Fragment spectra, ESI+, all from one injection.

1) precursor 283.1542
93.0699 / 56 [C7H9+], 107.0856 / 73 [C8H11+], 109.1012 / 71 [C8H13+], 121.0648 / 89 [C8H9O+], 121.1012 / 66 [C9H13+], 135.0805 / 92 [C9H11O+], 145.1012 / 60 [C11H13+], 149.0962 / 75 [C10H13O+], 163.0754 / 71 [C10H11O2+], 163.1118 / 67 [C11H15O+], 173.0962 / 47 [C12H13O+], 181.0861 / 55 [C10H13O3+], 191.1067 / 100 [C12H15O2+ (loss of C3H8O3)], 195.1015 / 58 [C11H15O3+ (loss of C4H8O2)], 205.1225 / 53 [C13H17O2+ (loss of C2H6O3)], 209.1169 / 90 [C12H17O3+ (loss of C3H6O2)], 219.1019 / 58 [C13H15O3+ (loss of C2H8O2)], 219.1375 / 48 [C14H19O2+ (loss of CH2O2 + H2O)], 223.1331 / 47 [C13H19O3+ (loss of C2H4O2)], 233.1536 / 55, 251.1280 / 58 [C14H19O4+ (loss of CH4O)], 269.0811 / 93
Interpretation: C15H23O5+; most likely C15H22O5 as [M+H]+. No structure assigned. Estimated probability 0.84. Retention time: 9.3 min.
Chance of each structure for C15H22O5 [M+H]+: artemisinin, CC1CCC2C(C)C(=O)OC3OC4(C)CCC1C32OO4 (0.35); COC(=O)C(C)C1OC2(CCC(C)=CO2)C(=O)CC1C (0.06); COC12OOC(C)(C)C=C1C(=O)C(C)(C)C(=O)C2(C)C (0.04); none of these (0.55)

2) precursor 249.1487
95.0856 / 15 [C7H11+], 105.0699 / 17 [C8H9+], 107.0856 / 20 [C8H11+], 109.1012 / 14 [C8H13+], 119.0855 / 25 [C9H11+], 121.1012 / 14 [C9H13+], 133.1012 / 73 [C10H13+], 137.0598 / 60 [C8H9O2+], 147.1169 / 48 [C11H15+], 161.0962 / 22 [C11H13O+ (loss of C4H8O2)], 161.1325 / 23 [C12H17+ (loss of C3H4O3)], 171.1168 / 19 [C13H15+ (loss of C2H6O3)], 175.1119 / 31 [C12H15O+ (loss of C3H6O2)], 189.0908 / 20 [C12H13O2+ (loss of C3H8O)], 189.1274 / 40 [C13H17O+ (loss of C2H4O2)], 191.1430 / 15 [C13H19O+ (loss of C2H2O2)], 203.1796 / 100, 217.0865 / 24, 217.1222 / 31 [C14H17O2+ (loss of CH4O)], 231.1386 / 13 [C15H19O2+ (loss of H2O)], 231.1743 / 26, 249.1490 / 41 [C15H21O3+ precursor]
Interpretation: The ion is C15H21O3+. Estimated probability 1.00. Retention time: 9.3 min.

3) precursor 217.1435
79.0544 / 8 [C6H7+], 81.0700 / 5 [C6H9+], 83.0856 / 17 [C6H11+], 93.0699 / 7 [C7H9+], 97.1012 / 71 [C7H13+], 107.0855 / 30 [C8H11+], 111.0804 / 3, 125.0961 / 100 [C8H13O+ (loss of C3H8O3)], 135.0804 / 23 [C9H11O+ (loss of C2H10O3)], 153.0910 / 20 [C9H13O2+ (loss of C2H8O2)], 157.1223 / 10 [C9H17O2+ from *CCCCCCCC(=O)OC], 171.1018 / 4 [C9H15O3+ (loss of C2H6O)], 185.1172 / 6 [C10H17O3+ (loss of CH4O)], 203.1277 / 56 [C10H19O4+ (loss of CH2)]
Interpretation: [M+H]+ of C11H20O4, probably Dimethyl azelate, COC(=O)CCCCCCCC(=O)OC. Likely class: Fatty Acyls. Estimated probability 0.71. Retention time: 9.4 min.
Chance of each structure for C11H20O4 [M+H]+: Dimethyl azelate, COC(=O)CCCCCCCC(=O)OC (0.71); 10-Methoxy-10-oxodecanoic acid, COC(=O)CCCCCCCCC(=O)O (0.04); none of these (0.25)

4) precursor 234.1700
83.0857 / 6 [C6H11+], 93.0699 / 3, 97.1012 / 28 [C7H13+], 107.0855 / 15 [C8H11+], 125.0961 / 51 [C8H13O+], 135.0804 / 14 [C9H11O+ (loss of C2H13NO3)], 153.0910 / 15 [C9H13O2+ (loss of C2H11NO2)], 157.1224 / 7 [C9H17O2+ (loss of C2H7NO2)], 171.1016 / 3, 185.1172 / 11 [C10H17O3+ (loss of CH7NO)], 203.1278 / 100 [C10H19O4+ (loss of CH5N)], 217.1436 / 7 [C11H21O4+ (loss of NH3)]
Interpretation: Tentatively Dimethyl azelate, COC(=O)CCCCCCCC(=O)OC (C11H20O4, [M+NH4]+). Likely class: Fatty Acyls. Estimated probability 0.52. Retention time: 9.4 min.
Chance of each structure for C11H20O4 [M+NH4]+: Dimethyl azelate, COC(=O)CCCCCCCC(=O)OC (0.52); 10-Methoxy-10-oxodecanoic acid, COC(=O)CCCCCCCCC(=O)O (0.06); none of these (0.42)

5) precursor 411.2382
81.0700 / 14 [C6H9+], 93.0700 / 11 [C7H9+], 95.0492 / 10 [C6H7O+], 95.0856 / 13 [C7H11+], 107.0856 / 15 [C8H11+], 109.0649 / 11 [C7H9O+], 109.1012 / 11 [C8H13+], 119.0858 / 12 [C9H11+], 121.1011 / 10 [C9H13+], 123.0805 / 11 [C8H11O+], 125.0598 / 22 [C7H9O2+], 133.1011 / 11 [C10H13+], 135.0804 / 9 [C9H11O+], 143.0704 / 10 [C7H11O3+], 145.1012 / 12 [C11H13+], 149.0598 / 10 [C9H9O2+], 157.1010 / 11 [C12H13+], 163.1118 / 30 [C11H15O+], 171.1167 / 9 [C13H15+], 181.1223 / 100 [C11H17O2+], 329.1751 / 15 [C20H25O4+ (loss of C2H10O3)], 361.2016 / 14 [C21H29O5+ (loss of CH6O2)]
Interpretation: C22H35O7+; most likely C22H34O7 as [M+H]+. No structure assigned. Estimated probability 0.84. Retention time: 9.4 min.

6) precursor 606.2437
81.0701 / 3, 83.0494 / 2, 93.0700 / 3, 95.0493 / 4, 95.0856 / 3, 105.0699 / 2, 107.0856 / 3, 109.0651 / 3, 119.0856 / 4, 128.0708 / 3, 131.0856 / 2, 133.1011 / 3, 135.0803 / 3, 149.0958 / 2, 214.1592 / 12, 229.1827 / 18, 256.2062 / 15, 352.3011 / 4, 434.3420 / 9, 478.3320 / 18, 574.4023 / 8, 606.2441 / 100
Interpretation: Small ions: 149.0958 C10H13O+, 135.0803 C9H11O+, 133.1011 C10H13+, 131.0856 C10H11+, 128.0708 C6H10NO2+, 119.0856 C9H11+, 109.0651 C7H9O+, 107.0856 C8H11+, 105.0699 C8H9+, 95.0856 C7H11+, 95.0493 C6H7O+, 93.0700 C7H9+, 83.0494 C5H7O+, 81.0701 C6H9+. No formula scored well. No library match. Retention time: 9.4 min.

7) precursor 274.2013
81.0700 / 7 [C6H9+], 95.0856 / 10 [C7H11+], 107.0856 / 7 [C8H11+], 113.0598 / 26 [C6H9O2+], 119.0856 / 8 [C9H11+], 121.1012 / 14 [C9H13+], 123.1169 / 8 [C9H15+], 137.1325 / 9 [C10H17+], 147.1169 / 14 [C11H15+], 151.1483 / 10 [C11H19+], 161.1326 / 48 [C12H17+], 165.1276 / 8 [C11H17O+], 179.1431 / 92 [C12H19O+ (loss of C2H9NO3)], 189.1275 / 13 [C13H17O+ (loss of CH11NO3)], 197.1537 / 28 [C12H21O2+ (loss of C2H7NO2)], 207.1381 / 100 [C13H19O2+ (loss of CH9NO2)], 211.1694 / 20 [C13H23O2+ (loss of CH5NO2)], 221.1539 / 19 [C14H21O2+ (loss of 2 H2O + NH3)], 225.1487 / 13 [C13H21O3+ (loss of CH7NO)], 239.1644 / 71 [C14H23O3+ (loss of H2O + NH3)], 243.1593 / 36 [C13H23O4+ (loss of CH5N)], 257.1750 / 23 [C14H25O4+ (loss of NH3)]
Interpretation: The ion is C14H28NO4+. A better scan would help confirm this. Estimated probability 0.97. Retention time: 9.4 min.

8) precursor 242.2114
81.0701 / 19 [C6H9+], 83.0857 / 11 [C6H11+], 93.0700 / 12 [C7H9+], 95.0856 / 28 [C7H11+], 97.0649 / 5 [C6H9O+], 97.1014 / 6 [C7H13+], 107.0856 / 9 [C8H11+], 109.1013 / 20 [C8H13+], 119.0857 / 8 [C9H11+], 121.1014 / 6 [C9H13+], 122.1045 / 5, 133.1013 / 10 [C10H13+], 135.0805 / 6, 147.1169 / 7 [C11H15+ (loss of C3H13NO2)], 150.0998 / 6, 164.1154 / 8, 175.1481 / 11 [C13H19+ (loss of CH9NO2)], 192.1107 / 6, 210.0625 / 7, 210.1853 / 23 [C13H24NO+ (loss of CH4O)], 225.1851 / 11 [C14H25O2+ (loss of NH3)], 242.2117 / 100 [C14H28NO2+ precursor]
Interpretation: [M+H]+ of C14H27NO2; a weak lead is methyl (Z)-13-aminotridec-8-enoate, COC(=O)CCCCCCC=CCCCCN or something close to it. Estimated probability 0.52. Retention time: 9.5 min.
Chance of each structure for C14H27NO2 [M+H]+: methyl (Z)-13-aminotridec-8-enoate, COC(=O)CCCCCCC=CCCCCN (0.52); none of these (0.48)

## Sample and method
MS platform: Q Exactive
Preparation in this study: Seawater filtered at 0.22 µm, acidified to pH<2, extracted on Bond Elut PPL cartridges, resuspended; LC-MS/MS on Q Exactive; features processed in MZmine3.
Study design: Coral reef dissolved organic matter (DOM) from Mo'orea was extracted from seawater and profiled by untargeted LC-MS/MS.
Method: Q Exactive LC-MS/MS, PPL extract
Run type: standard
Title: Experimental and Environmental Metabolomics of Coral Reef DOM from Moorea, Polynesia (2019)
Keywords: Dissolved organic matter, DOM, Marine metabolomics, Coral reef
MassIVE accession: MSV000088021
